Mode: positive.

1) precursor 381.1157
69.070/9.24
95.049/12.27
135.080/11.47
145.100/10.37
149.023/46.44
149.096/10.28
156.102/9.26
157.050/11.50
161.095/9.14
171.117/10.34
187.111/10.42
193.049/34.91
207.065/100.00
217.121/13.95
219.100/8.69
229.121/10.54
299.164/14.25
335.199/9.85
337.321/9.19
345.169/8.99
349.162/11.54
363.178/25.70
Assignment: Tentative composition C18H21O9+. Estimated probability 0.80. Observed at 10.6 min.
Peak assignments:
69.070 = C5H9+
95.049 = C6H7O+
135.080 = C9H11O+
145.100 = C11H13+
149.023 = C8H5O3+
149.096 = C10H13O+
157.050 = C7H9O4+
161.095 = C11H13O+
171.117 = C13H15+
187.111 = C13H15O+
193.049 = C10H9O4+
207.065 = C11H11O4+
217.121 = C14H17O2+
219.100 = C13H15O3+
229.121 = C15H17O2+

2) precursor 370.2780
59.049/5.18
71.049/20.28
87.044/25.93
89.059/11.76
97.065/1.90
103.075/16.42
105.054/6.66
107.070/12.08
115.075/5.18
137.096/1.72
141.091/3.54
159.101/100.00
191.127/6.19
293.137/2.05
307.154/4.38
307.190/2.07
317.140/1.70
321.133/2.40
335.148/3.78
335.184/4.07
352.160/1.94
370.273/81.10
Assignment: By mass alone: 159.101 C8H15O3+, 115.075 C6H11O2+, 107.070 C4H11O3+, 105.054 C4H9O3+, 103.075 C5H11O2+, 89.059 C4H9O2+, 87.044 C4H7O2+, 71.049 C4H7O+, 59.049 C3H7O+. Observed at 10.6 min.

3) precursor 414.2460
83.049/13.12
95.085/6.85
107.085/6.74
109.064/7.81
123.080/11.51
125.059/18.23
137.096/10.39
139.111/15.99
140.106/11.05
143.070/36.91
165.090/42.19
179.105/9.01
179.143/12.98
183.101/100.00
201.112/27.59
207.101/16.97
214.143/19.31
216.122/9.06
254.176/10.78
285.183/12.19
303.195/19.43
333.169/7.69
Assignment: Ion C21H36NO7+, likely [M+H]+ of C21H35NO7; structure open. Estimated probability 0.88. Observed at 10.6 min.
Peak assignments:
83.049 = C5H7O+
95.085 = C7H11+
107.085 = C8H11+
109.064 = C7H9O+
123.080 = C8H11O+
125.059 = C7H9O2+
137.096 = C9H13O+
139.111 = C9H15O+
140.106 = C8H14NO+
143.070 = C7H11O3+
165.090 = C10H13O2+
179.105 = C11H15O2+
179.143 = C12H19O+
183.101 = C10H15O3+
201.112 = C10H17O4+
207.101 = C12H15O3+
214.143 = C11H20NO3+
216.122 = C10H18NO4+
285.183 = C19H25O2+
303.195 = C19H27O3+
333.169 = C19H25O5+ (C2H11NO2 lost)

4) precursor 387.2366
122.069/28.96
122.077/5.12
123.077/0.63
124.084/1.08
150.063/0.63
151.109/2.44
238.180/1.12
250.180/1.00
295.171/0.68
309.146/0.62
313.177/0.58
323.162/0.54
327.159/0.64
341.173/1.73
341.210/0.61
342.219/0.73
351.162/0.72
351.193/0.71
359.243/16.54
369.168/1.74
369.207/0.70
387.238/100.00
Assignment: Tentative composition C21H31N4O3+. Estimated probability 0.50. Observed at 10.7 min.
Peak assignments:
359.243 = C20H31N4O2+ (CO lost)
387.238 = C21H31N4O3+ precursor

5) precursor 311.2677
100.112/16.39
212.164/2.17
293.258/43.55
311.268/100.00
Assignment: [M+H]+ of C18H34N2O2; best candidate, uncertain: 1,8-diazacycloicosane-9,20-dione, O=C1CCCCCCCCCCC(=O)NCCCCCCN1. Estimated probability 0.52. Observed at 10.7 min.
Peak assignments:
100.112 = C6H14N+
212.164 = C12H22NO2+ (C6H13N lost)
293.258 = C18H33N2O+ (H2O lost)
311.268 = C18H35N2O2+ precursor
Chance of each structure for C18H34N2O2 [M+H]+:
1,8-diazacycloicosane-9,20-dione, O=C1CCCCCCCCCCC(=O)NCCCCCCN1 (0.52)
not listed (0.48)

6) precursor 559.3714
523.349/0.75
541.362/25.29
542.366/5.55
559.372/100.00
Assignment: Tentative composition C32H51N2O6+. Estimated probability 0.57. Observed at 10.7 min.
Peak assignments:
541.362 = C32H49N2O5+ (H2O lost)
559.372 = C32H51N2O6+ precursor
Chance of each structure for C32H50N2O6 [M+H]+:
CC1CC(C)CC(C)C(O)C(C#N)=CC=CCC(C2CCCC2C(=O)N2CCOCC2)OC(=O)CC(O)C(C)C1 (0.12)
CC1(C)CC(C(CC(=O)O)NC(=O)CON=C2C=C3CCC4C(CCC5(C)C4CCC5(C)O)C3(C)CC2)CCO1 (0.04)
not listed (0.84)

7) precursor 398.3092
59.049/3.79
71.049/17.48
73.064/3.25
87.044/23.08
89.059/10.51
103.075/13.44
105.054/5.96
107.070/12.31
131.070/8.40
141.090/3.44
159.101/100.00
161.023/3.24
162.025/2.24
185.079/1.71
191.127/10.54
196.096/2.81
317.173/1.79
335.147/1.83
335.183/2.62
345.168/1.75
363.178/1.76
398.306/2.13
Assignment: Tentative composition C19H44NO7+. Estimated probability 0.69. Observed at 10.7 min.
Peak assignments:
71.049 = C4H7O+
87.044 = C4H7O2+
89.059 = C4H9O2+
103.075 = C5H11O2+
105.054 = C4H9O3+
107.070 = C4H11O3+
131.070 = C6H11O3+
159.101 = C8H15O3+
191.127 = C9H19O4+
398.306 = C19H44NO7+ precursor

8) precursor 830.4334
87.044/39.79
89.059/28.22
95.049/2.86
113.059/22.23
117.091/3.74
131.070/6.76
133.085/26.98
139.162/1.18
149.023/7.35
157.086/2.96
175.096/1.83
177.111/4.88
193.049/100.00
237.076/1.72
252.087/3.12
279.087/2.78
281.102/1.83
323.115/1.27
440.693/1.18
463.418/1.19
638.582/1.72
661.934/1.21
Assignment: By mass alone: 133.085 C6H13O3+, 131.070 C6H11O3+, 113.059 C6H9O2+, 89.059 C4H9O2+, 87.044 C4H7O2+. Commonly read as 133.085 (polyethylene glycol unit), 89.059 (polyethylene glycol unit), though other structures fit. Observed at 10.7 min.

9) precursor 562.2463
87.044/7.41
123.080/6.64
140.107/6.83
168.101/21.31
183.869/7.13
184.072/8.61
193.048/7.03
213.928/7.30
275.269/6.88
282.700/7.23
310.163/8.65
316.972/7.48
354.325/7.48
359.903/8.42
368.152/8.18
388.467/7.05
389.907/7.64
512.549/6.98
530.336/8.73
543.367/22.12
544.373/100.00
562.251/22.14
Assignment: Ion formula C25H40NO13+; adduct and structure open. Another ion of the same compound would help confirm this. Observed at 10.8 min.

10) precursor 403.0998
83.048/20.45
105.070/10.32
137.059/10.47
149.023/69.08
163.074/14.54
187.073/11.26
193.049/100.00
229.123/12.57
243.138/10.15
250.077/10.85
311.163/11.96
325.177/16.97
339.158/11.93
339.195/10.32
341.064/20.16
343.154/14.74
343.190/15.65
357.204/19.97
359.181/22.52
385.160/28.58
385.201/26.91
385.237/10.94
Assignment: Ion C20H19O9+, likely [M+H]+ of C20H18O9; structure open. Observed at 10.8 min.

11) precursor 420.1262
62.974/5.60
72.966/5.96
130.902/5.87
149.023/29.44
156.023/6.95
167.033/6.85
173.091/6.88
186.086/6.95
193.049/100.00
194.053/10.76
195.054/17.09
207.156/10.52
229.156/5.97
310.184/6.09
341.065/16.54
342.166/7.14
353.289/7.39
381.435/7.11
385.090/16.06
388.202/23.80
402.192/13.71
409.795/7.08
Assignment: Tentative composition C20H22NO9+. Another ion of the same compound would help confirm this. Estimated probability 0.72. Observed at 10.8 min.
Peak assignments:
149.023 = C8H5O3+
167.033 = C8H7O4+
193.049 = C10H9O4+
341.065 = C18H13O7+ (C2H9NO2 lost)
385.090 = C20H17O8+ (H2O + NH3 lost)

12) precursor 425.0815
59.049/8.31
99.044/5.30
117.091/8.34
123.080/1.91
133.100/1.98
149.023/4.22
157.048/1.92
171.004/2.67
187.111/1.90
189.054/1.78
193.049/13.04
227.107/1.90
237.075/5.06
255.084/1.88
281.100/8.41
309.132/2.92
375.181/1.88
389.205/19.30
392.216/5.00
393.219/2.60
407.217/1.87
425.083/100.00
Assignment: Tentative composition C20H18NaO9+. Another ion of the same compound would help confirm this. Observed at 10.8 min.

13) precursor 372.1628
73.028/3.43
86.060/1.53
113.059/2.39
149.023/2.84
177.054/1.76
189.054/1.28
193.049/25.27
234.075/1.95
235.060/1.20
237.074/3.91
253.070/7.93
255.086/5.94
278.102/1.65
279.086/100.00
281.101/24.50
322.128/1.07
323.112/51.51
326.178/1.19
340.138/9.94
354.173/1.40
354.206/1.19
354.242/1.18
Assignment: Ion C17H26NO8+, likely [M+NH4]+ of C17H22O8; structure open. Estimated probability 0.76. Observed at 10.8 min.
Peak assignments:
193.049 = C10H9O4+
253.070 = C12H13O6+
255.086 = C12H15O6+
279.086 = C14H15O6+ (C3H11NO2 lost)
281.101 = C14H17O6+ (C3H9NO2 lost)
323.112 = C16H19O7+ (CH7NO lost)
340.138 = C16H22NO7+ (CH4O lost)

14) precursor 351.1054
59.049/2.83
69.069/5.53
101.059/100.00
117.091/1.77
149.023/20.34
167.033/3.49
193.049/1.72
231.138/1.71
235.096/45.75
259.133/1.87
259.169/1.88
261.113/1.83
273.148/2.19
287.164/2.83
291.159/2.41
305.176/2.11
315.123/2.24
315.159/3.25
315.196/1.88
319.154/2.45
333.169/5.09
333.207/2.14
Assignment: Tentative composition C17H19O8+. Estimated probability 0.61. Observed at 10.9 min.
Peak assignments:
69.069 = C5H9+
101.059 = C5H9O2+
149.023 = C8H5O3+
235.096 = C13H15O4+

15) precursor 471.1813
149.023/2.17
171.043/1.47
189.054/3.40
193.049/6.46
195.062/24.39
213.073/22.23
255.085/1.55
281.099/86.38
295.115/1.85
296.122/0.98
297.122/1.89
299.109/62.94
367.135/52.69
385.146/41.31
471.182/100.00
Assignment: Likely CC(O)CC(=O)OC(C)CC(=O)OC(C)CC(=O)OC(C)CC(=O)OC(C)CC(=O)O (C20H32O11, [M+Na]+). Class: Carboxylic acids and derivatives. Estimated probability 0.78. Observed at 10.9 min.
Peak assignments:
193.049 = C10H9O4+
195.062 = C8H12NaO4+
213.073 = C8H14NaO5+
281.099 = C12H18NaO6+
299.109 = C12H20NaO7+
367.135 = C16H24NaO8+
385.146 = C16H26NaO9+ (C4H6O2 lost)
471.182 = C20H32NaO11+ precursor
Chance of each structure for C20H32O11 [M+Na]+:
CC(O)CC(=O)OC(C)CC(=O)OC(C)CC(=O)OC(C)CC(=O)OC(C)CC(=O)O (0.78)
not listed (0.22)

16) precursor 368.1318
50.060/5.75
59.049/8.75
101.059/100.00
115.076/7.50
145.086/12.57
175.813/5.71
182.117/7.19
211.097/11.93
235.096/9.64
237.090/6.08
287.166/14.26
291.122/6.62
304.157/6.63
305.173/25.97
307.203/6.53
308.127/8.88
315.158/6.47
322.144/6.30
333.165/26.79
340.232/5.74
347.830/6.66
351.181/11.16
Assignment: By mass alone: 101.059 C5H9O2+, 59.049 C3H7O+. Tentative formulas, best first: C17H22NO8+ (score 0.16, explains 34%). Observed at 10.9 min.

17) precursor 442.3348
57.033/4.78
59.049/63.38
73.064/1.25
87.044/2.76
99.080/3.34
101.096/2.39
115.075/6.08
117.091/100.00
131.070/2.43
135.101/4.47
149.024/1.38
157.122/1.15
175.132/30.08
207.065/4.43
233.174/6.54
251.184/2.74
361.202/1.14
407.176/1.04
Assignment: Likely PPG (7), CC(O)COC(C)COC(C)COC(C)COC(C)COC(C)COC(C)CO (C21H44O8, [M+NH4]+). Class: Organooxygen compounds. Estimated probability 0.85. Observed at 11.0 min.
Peak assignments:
57.033 = C3H5O+
59.049 = C3H7O+
115.075 = C6H11O2+
117.091 = C6H13O2+
135.101 = C6H15O3+
175.132 = C9H19O3+
233.174 = C12H25O4+
Chance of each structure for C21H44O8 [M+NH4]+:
PPG (7), CC(O)COC(C)COC(C)COC(C)COC(C)COC(C)COC(C)CO (0.85)
CC(O)COCC(C)OCC(C)OCC(C)OCC(C)OCC(C)OCC(C)O (0.03)
not listed (0.12)

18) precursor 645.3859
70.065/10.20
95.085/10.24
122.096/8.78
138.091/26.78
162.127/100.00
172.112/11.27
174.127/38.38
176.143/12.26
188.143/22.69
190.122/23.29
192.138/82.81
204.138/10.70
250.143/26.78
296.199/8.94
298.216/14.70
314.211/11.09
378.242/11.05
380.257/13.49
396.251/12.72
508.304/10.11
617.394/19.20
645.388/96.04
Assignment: Neutral losses: CO to 617.394. Tentative formulas, best first: C39H53N2O6+ (score 0.66, explains 100%). If right, neutral C39H52N2O6, [M+H]+. Assuming C39H53N2O6+: fragments: 617.394 C38H53N2O5+, 508.304 C31H42NO5+, 396.251 C25H34NO3+, 380.257 C25H34NO2+, 378.242 C25H32NO2+, 314.211 C20H28NO2+, 298.216 C20H28NO+, 296.199 C20H26NO+, 250.143 C14H20NO3+, 204.138 C13H18NO+, 192.138 C12H18NO+, 190.122 C12H16NO+, 188.143 C13H18N+, 176.143 C12H18N+, 174.127 C12H16N+, 172.112 C12H14N+, 162.127 C11H16N+, 138.091 C8H12NO+, 122.096 C8H12N+, 95.085 C7H11+, 70.065 C4H8N+. Observed at 11.0 min.

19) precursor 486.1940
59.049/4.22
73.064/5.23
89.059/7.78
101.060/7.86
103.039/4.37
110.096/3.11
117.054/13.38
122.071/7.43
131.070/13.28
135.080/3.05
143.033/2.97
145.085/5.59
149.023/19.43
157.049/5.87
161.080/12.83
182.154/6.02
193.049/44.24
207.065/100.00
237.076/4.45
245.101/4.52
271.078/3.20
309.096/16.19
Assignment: Ion C22H32NO11+, likely [M+NH4]+ of C22H28O11; structure open. Estimated probability 0.84. Observed at 11.0 min.
Peak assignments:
59.049 = C3H7O+
73.064 = C4H9O+
89.059 = C4H9O2+
101.060 = C5H9O2+
103.039 = C4H7O3+
117.054 = C5H9O3+
131.070 = C6H11O3+
145.085 = C7H13O3+
149.023 = C8H5O3+
157.049 = C7H9O4+
161.080 = C7H13O4+
182.154 = C11H20NO+
193.049 = C10H9O4+
207.065 = C11H11O4+
245.101 = C11H17O6+
309.096 = C15H17O7+

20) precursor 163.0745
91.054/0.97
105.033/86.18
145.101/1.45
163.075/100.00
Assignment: Ion C10H11O2+, likely [M+H]+ of C10H10O2; structure open. Estimated probability 0.87. Observed at 11.0 min.
Peak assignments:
105.033 = C7H5O+ (C3H6O lost)
163.075 = C10H11O2+ precursor
Chance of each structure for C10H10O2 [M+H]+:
Allyl benzoate, C=CCOC(=O)c1ccccc1 (0.25)
Benzoylacetone, CC(=O)CC(=O)c1ccccc1 (0.17)
1-hexa-1,3,5-triynoxybutan-2-ol, C#CC#CC#COCC(O)CC (0.17)
not listed (0.41)

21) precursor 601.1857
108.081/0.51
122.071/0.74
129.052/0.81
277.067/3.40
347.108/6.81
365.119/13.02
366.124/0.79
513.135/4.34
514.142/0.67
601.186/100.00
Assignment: Likely O=C(OCCOCCO)c1ccccc1C(=O)OCCOCCOC(=O)c1ccccc1C(=O)OCCOCCO (C28H34O13, [M+Na]+). Class: Carboxylic acids and derivatives. Estimated probability 0.72. Observed at 11.0 min.
Peak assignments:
129.052 = C4H10NaO3+
277.067 = C12H14NaO6+
347.108 = C16H20NaO7+
365.119 = C16H22NaO8+
513.135 = C24H26NaO11+ (C4H8O2 lost)
601.186 = C28H34NaO13+ precursor
Chance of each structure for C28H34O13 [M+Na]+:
O=C(OCCOCCO)c1ccccc1C(=O)OCCOCCOC(=O)c1ccccc1C(=O)OCCOCCO (0.72)
not listed (0.28)

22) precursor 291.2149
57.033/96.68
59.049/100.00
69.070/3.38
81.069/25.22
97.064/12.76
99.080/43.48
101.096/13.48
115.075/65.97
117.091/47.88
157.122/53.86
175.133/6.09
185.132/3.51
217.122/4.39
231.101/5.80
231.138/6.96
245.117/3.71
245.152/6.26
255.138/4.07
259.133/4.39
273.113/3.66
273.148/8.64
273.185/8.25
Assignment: [M+H]+ of C15H30O5; a weak lead is C=CCOCC(C)OCC(C)OCC(C)OCC(C)O or something close to it. Estimated probability 0.51. Observed at 11.1 min.
Peak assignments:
57.033 = C3H5O+
59.049 = C3H7O+
81.069 = C6H9+
97.064 = C6H9O+
99.080 = C6H11O+
101.096 = C6H13O+
115.075 = C6H11O2+
117.091 = C6H13O2+
157.122 = C9H17O2+
175.133 = C9H19O3+
Chance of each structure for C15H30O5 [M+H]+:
C=CCOCC(C)OCC(C)OCC(C)OCC(C)O (0.40)
2-[2-[2-(2-prop-2-enoxypropoxy)propoxy]propoxy]propan-1-ol, C=CCOC(C)COC(C)COC(C)COC(C)CO (0.18)
not listed (0.42)

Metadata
Source given for the study: environmental samples
Instrument: LTQ Orbitrap Elite
Study design: Bulk seawater dissolved organic matter from a diatom bloom time series (SeaScape2019 Bloom 1+2) was profiled by non-targeted metabolomics. Samples were collected on successive days, with blanks and QC runs.
Extract: solid phase extraction, PPL 200 mg
Material: bulk seawater dissolved organic matter
Study: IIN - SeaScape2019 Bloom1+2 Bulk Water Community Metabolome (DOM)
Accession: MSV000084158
